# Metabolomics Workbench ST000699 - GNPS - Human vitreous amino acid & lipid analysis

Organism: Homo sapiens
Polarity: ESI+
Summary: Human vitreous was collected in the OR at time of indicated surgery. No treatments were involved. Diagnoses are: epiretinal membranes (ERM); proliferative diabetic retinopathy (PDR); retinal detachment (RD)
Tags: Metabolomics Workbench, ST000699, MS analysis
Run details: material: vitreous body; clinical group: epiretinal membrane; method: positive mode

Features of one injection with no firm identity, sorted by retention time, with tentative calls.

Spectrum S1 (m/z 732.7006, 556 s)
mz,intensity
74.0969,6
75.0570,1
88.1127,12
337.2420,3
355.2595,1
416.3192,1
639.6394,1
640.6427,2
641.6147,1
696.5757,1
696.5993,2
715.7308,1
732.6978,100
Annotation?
By mass alone: 88.1127 C5H14N+, 74.0969 C4H12N+.

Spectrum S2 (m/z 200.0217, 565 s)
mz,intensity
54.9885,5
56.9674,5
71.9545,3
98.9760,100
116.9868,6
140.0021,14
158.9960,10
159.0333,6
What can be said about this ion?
Likely calcium adduct ion: CaC6H10NO4+.

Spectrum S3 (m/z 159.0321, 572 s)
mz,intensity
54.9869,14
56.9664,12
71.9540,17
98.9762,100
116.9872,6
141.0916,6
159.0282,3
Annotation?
Reads as inorganic or metal-containing ion.

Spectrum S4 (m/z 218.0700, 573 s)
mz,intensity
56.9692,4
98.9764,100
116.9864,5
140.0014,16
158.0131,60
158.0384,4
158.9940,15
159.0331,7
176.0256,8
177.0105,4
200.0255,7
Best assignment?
Likely calcium adduct ion: CaC7H16NO4+.

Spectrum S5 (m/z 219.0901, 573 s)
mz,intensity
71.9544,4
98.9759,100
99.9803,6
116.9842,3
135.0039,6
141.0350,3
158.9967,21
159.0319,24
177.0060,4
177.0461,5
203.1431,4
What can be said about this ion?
Reads as metal adduct ion.

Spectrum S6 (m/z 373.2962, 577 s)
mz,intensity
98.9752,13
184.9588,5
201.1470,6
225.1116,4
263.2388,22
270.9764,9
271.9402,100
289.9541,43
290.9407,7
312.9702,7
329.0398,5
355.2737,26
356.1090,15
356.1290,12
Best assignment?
Tentative composition C21H41O5+. Much of the strong signal is not assigned to this ion.

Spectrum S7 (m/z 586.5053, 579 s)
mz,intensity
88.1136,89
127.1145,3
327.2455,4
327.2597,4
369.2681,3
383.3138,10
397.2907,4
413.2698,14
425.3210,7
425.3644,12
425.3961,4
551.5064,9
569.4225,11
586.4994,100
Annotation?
Composition C34H68NO6+; not identified further. A better scan would help confirm this.

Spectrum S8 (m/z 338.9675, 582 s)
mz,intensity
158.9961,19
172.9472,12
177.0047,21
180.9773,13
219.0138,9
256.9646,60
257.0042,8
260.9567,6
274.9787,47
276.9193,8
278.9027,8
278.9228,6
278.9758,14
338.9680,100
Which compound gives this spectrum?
Reads as inorganic or metal-containing ion.

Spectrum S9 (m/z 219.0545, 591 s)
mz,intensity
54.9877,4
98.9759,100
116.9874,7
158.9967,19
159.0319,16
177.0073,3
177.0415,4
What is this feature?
Reads as metal adduct ion.

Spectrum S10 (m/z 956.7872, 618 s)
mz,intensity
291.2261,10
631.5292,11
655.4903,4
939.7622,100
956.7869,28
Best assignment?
Ion C59H106NO8+, likely [M+NH4]+ of C59H102O8; structure open.
Peaks: 956.7869 = C59H106NO8+ precursor; 939.7622 = C59H103O8+ loss of NH3; 655.4903 = C41H67O6+; 631.5292 = C40H71O5+

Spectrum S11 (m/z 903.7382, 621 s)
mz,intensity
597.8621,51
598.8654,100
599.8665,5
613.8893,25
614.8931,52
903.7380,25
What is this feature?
Tentative composition C57H100NaO6+.

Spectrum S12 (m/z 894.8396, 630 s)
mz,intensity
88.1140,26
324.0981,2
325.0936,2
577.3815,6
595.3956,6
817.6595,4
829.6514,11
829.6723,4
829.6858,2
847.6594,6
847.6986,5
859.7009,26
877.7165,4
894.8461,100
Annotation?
Tentative composition C56H112NO6+. A better scan would help confirm this.

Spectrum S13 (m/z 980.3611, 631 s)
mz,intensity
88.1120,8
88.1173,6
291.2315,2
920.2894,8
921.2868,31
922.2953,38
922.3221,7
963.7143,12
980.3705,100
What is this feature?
Losses from the precursor: C3H9N to 921.2868. By mass alone: 88.1120 C5H14N+.

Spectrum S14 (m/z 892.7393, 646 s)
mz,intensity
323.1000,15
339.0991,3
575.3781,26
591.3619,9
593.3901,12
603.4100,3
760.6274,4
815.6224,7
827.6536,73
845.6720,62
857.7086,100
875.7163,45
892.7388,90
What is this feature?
Losses from the precursor: NH3 to 875.7163, H2O + NH3 to 857.7086.

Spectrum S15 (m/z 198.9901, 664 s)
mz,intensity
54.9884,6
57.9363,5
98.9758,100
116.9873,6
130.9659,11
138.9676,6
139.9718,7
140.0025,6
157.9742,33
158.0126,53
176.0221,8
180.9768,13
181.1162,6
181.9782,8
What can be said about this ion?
Reads as inorganic or metal-containing ion.

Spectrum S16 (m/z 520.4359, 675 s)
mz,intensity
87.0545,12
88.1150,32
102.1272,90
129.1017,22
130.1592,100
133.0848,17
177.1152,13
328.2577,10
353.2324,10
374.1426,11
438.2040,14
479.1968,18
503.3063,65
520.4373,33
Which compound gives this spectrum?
By mass alone: 130.1592 C8H20N+, 102.1272 C6H16N+, 87.0545 C3H7N2O+.

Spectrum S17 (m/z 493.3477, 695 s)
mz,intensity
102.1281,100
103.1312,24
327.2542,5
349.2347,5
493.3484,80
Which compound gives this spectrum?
Tentative composition C27H50NaO6+. The call may need more than this one scan. Much of the strong signal is not assigned to this ion.

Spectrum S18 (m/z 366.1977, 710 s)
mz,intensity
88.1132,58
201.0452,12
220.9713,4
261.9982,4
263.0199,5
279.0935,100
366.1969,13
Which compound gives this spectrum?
By mass alone: 88.1132 C5H14N+. Tentative formulas, best first: C22H28N3S+ 0.12.

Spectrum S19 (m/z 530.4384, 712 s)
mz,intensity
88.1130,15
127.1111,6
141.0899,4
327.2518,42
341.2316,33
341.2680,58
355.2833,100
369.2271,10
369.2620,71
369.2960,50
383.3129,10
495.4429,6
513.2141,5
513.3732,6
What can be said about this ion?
Tentative composition C30H60NO6+.
Peaks: 383.3129 = C23H43O4+; 355.2833 = C21H39O4+; 341.2680 = C20H37O4+; 327.2518 = C19H35O4+; 141.0899 = C8H13O2+; 127.1111 = C8H15O+

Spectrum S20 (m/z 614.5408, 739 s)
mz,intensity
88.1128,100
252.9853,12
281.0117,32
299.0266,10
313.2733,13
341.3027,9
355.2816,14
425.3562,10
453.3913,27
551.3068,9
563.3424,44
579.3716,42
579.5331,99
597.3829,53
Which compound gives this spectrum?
By mass alone: 88.1128 C5H14N+.

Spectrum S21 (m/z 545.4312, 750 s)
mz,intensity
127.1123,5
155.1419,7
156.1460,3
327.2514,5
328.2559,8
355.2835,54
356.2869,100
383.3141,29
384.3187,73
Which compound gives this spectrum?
Tentative formulas, best first: C31H62O5P+ 0.18.

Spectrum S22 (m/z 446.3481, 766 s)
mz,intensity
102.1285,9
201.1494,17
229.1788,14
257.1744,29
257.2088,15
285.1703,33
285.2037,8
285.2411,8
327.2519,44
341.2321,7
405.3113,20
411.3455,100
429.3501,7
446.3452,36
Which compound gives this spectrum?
By mass alone: 102.1285 C6H16N+.

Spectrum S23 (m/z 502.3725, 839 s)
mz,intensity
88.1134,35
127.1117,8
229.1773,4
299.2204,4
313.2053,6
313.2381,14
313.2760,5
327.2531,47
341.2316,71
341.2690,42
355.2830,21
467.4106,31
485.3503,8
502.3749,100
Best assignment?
Tentative composition C27H52NO7+.
Peaks: 502.3749 = C27H52NO7+ precursor; 485.3503 = C27H49O7+ loss of NH3; 355.2830 = C21H39O4+; 341.2690 = C20H37O4+; 341.2316 = C19H33O5+; 327.2531 = C19H35O4+; 313.2760 = C19H37O3+; 313.2381 = C18H33O4+; 299.2204 = C17H31O4+; 127.1117 = C8H15O+

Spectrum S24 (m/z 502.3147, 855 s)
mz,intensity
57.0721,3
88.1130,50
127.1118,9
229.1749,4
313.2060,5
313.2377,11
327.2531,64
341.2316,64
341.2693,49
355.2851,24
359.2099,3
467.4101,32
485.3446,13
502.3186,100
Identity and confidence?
By mass alone: 88.1130 C5H14N+. Tentative formulas, best first: C29H44NO6+ 0.49.

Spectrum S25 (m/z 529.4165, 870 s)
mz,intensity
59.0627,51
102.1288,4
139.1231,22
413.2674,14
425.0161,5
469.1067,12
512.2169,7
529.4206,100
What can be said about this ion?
By mass alone: 139.1231 C8H15N2+, 102.1288 C6H16N+.

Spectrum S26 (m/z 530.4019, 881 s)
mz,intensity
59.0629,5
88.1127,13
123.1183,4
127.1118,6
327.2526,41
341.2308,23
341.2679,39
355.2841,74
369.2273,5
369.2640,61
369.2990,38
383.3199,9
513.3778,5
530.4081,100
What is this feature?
Tentative composition C29H56NO7+.
Peaks: 530.4081 = C29H56NO7+ precursor; 513.3778 = C29H53O7+ loss of NH3; 369.2990 = C22H41O4+; 369.2640 = C21H37O5+; 355.2841 = C21H39O4+; 341.2679 = C20H37O4+; 341.2308 = C19H33O5+; 327.2526 = C19H35O4+; 127.1118 = C8H15O+; 123.1183 = C9H15+

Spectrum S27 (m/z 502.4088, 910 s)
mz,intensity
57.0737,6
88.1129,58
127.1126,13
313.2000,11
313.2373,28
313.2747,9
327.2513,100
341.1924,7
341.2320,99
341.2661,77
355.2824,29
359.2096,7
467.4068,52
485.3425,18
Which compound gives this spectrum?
By mass alone: 88.1129 C5H14N+. Tentative formulas, best first: C28H56NO6+ 0.42.

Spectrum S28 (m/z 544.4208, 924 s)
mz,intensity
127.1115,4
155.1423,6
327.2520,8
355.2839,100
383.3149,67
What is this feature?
Tentative composition C30H58NO7+.
Peaks: 383.3149 = C23H43O4+; 355.2839 = C21H39O4+; 327.2520 = C19H35O4+; 155.1423 = C10H19O+

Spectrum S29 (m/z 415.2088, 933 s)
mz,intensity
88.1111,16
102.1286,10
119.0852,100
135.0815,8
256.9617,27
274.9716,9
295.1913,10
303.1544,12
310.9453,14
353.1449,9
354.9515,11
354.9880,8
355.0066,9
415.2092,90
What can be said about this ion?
By mass alone: 135.0815 C9H11O+, 102.1286 C6H16N+, 88.1111 C5H14N+.
